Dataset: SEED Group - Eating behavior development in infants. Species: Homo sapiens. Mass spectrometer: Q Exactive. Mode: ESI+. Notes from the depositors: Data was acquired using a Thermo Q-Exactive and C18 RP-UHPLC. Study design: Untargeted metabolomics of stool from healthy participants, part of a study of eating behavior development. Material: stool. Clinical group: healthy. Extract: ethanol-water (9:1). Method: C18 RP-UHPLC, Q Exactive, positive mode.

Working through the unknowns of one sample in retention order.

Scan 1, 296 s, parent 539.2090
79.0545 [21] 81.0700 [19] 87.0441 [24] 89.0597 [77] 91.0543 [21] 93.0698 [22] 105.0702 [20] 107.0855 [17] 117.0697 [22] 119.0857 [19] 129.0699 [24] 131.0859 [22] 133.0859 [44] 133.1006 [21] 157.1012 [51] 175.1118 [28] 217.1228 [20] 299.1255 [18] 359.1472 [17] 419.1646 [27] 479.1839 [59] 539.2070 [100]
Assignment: Mass differences fit C6H12O6 to 359.1472. By mass alone: 157.1012 C12H13+, 131.0859 C10H11+, 129.0699 C10H9+, 117.0697 C9H9+, 93.0698 C7H9+, 89.0597 C4H9O2+, 87.0441 C4H7O2+, 79.0545 C6H7+. Possible markers: 89.0597 (polyethylene glycol unit).

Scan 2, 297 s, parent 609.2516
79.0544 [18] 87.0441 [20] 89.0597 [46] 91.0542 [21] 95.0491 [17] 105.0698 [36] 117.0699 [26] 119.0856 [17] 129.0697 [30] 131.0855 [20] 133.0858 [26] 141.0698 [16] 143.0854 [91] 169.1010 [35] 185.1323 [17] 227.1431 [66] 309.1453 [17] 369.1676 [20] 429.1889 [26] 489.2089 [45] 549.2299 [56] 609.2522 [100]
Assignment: Mass differences fit C2H4O2 to 549.2299, C6H12O6 to 429.1889. Ion C28H42NaO13+, likely [M+Na]+ of C28H42O13; structure open. Confidence 0.84.

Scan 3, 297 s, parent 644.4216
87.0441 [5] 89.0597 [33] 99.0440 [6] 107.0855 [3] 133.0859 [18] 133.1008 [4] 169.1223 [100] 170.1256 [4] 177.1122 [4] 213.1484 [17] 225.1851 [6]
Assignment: Ion C30H62NO13+, likely [M+NH4]+ of C30H58O13; structure open. Confidence 0.87.

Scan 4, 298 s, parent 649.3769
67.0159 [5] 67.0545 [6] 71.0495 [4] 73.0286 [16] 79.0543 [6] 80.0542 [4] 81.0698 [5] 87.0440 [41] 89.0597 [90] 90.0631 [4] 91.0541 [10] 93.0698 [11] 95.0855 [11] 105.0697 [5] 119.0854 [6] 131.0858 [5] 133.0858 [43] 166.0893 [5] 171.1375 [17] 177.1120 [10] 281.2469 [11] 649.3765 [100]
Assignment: Ion C30H58NaO13+, likely [M+Na]+ of C30H58O13; structure open. Another ion of the same compound would help confirm this. Confidence 0.81.

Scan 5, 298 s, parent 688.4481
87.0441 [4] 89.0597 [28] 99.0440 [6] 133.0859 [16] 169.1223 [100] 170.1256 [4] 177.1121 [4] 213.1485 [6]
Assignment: Ion formula probably C32H66NO14+. Confidence 0.72.

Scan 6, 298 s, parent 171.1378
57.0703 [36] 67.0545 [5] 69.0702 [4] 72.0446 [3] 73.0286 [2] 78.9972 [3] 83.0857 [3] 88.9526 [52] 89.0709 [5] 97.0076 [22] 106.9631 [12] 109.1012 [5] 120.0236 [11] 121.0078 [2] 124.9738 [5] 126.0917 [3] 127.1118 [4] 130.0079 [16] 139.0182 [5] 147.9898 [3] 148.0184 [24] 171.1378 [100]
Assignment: Composition C10H19O2+; not identified further. Much of the strong signal is not assigned to this ion.

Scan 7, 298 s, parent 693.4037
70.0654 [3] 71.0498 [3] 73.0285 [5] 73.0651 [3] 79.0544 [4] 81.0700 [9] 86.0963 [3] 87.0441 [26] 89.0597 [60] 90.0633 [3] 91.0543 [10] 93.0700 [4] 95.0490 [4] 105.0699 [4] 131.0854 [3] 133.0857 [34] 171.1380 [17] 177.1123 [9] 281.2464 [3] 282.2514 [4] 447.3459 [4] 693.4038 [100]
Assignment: [M+Na]+ of C32H62O14; best candidate, uncertain: CCCCCCCCCC(=O)OCCOCCOCCOCCOCCOCCOCCOCCOCCOCCOCC(=O)O. A better scan would help confirm this. Confidence 0.52.
Possible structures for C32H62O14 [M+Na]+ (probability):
  CCCCCCCCCC(=O)OCCOCCOCCOCCOCCOCCOCCOCCOCCOCCOCC(=O)O, p=52%
  not listed, p=48%

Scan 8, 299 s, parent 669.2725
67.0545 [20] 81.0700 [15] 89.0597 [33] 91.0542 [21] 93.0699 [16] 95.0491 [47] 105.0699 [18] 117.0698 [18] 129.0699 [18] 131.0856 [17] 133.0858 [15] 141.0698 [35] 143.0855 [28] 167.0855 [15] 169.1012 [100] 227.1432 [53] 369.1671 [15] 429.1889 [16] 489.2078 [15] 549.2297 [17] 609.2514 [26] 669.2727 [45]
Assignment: Mass differences fit C2H4O2 to 609.2514, C6H12O6 to 489.2078. Ion formula probably C30H46NaO15+. Another ion of the same compound would help confirm this. Confidence 0.77.

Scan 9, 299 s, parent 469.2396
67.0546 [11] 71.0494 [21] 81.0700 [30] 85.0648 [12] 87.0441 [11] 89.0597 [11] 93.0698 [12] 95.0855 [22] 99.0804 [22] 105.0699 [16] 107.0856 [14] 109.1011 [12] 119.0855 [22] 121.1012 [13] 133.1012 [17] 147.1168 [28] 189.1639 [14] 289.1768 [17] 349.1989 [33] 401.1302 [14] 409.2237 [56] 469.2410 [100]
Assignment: Mass differences fit C6H12O6 to 289.1768. Ion formula probably C22H38NaO9+. Another ion of the same compound would help confirm this. Confidence 0.63.

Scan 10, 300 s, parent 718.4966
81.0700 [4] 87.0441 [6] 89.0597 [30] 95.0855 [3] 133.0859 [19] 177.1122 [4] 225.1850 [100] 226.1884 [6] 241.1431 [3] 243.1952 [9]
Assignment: Ion formula probably C34H72NO14+. Confidence 0.54.

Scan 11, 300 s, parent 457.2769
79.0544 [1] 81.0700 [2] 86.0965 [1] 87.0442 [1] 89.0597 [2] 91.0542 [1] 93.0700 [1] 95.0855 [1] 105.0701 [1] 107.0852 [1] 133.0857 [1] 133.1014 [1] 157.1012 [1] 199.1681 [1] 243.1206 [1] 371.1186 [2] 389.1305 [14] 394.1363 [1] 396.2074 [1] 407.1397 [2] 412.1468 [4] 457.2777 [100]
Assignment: Ion formula probably C22H42NaO8+. Another ion of the same compound would help confirm this.

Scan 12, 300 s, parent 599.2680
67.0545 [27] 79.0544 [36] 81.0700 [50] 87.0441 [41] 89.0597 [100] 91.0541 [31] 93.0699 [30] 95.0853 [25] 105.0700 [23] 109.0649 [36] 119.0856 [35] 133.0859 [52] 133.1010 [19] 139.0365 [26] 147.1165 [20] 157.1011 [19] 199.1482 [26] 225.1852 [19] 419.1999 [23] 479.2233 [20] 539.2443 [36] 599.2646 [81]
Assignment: By mass alone: 119.0856 C9H11+, 109.0649 C7H9O+, 93.0699 C7H9+, 91.0541 C7H7+, 89.0597 C4H9O2+, 87.0441 C4H7O2+, 81.0700 C6H9+, 79.0544 C6H7+. Possible markers: 91.0541 (benzyl or tropylium), 89.0597 (polyethylene glycol unit). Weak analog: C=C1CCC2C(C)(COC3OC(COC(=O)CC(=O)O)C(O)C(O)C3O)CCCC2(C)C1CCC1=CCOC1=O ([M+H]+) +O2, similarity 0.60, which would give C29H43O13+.

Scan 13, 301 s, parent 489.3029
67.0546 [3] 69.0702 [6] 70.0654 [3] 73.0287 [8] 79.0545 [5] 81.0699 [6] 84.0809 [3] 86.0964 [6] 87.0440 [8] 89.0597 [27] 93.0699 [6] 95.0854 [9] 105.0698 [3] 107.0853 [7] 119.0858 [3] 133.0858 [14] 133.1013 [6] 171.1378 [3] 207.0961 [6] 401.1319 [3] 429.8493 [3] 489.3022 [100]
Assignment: By mass alone: 107.0853 C8H11+, 95.0854 C7H11+, 89.0597 C4H9O2+, 87.0440 C4H7O2+, 86.0964 C5H12N+, 81.0699 C6H9+, 73.0287 C3H5O2+, 69.0702 C5H9+. Possible markers: 89.0597 (polyethylene glycol unit), 86.0964 (leucine or isoleucine immonium).

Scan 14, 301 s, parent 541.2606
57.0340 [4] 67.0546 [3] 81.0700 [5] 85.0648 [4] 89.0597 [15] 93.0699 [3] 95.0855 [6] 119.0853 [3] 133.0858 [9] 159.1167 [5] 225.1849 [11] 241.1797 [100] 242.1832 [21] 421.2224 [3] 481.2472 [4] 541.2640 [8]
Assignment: Ion formula probably C27H41O11+. A better scan would help confirm this. Confidence 0.71.

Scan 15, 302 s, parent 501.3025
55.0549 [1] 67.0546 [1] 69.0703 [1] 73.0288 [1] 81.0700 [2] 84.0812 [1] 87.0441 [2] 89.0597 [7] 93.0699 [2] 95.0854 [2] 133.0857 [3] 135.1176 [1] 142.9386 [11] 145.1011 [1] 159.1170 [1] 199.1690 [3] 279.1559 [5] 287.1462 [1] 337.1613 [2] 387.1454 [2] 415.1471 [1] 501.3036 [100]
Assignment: Ion formula probably C21H45N2O11+. Another ion of the same compound would help confirm this. Confidence 0.58.
